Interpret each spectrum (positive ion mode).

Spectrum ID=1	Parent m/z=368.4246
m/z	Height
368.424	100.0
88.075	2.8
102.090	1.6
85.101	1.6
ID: Ion formula probably C25H54N+. RT 21.5 min.

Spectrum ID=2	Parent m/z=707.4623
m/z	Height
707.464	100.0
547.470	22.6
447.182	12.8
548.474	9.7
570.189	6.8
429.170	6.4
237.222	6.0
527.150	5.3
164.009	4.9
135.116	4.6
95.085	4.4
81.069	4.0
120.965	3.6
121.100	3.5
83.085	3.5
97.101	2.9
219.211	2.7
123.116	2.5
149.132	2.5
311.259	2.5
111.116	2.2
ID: By mass alone: 149.132 C11H17+, 135.116 C10H15+, 123.116 C9H15+, 111.116 C8H15+, 97.101 C7H13+, 95.085 C7H11+, 83.085 C6H11+, 81.069 C6H9+. RT 23.8 min.

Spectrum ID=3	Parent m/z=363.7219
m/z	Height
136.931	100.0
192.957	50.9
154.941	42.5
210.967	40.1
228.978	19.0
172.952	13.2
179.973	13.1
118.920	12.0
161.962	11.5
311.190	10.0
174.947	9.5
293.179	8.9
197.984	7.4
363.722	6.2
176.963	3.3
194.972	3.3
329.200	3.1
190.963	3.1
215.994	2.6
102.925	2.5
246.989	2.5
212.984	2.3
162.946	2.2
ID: Likely inorganic or metal-containing ion. Confidence 0.80. RT 23.8 min.

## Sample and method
Organism or sample type: Pseudoalteromonas
Acquired on: impact II
Study design: Reference dataset of bacterial culture extracts contributed to the microbeMASST library. It includes Burkholderia thailandensis isolates grown in culture and Vibrio coralliilyticus and Pseudoalteromonas strains isolated from coral. Culture medium blanks are included.
Material: bacterial culture from coral isolate
Extract: dried (lyophilized) material
Tags: microbeMAAST, Burkholderia, Virbrio
MassIVE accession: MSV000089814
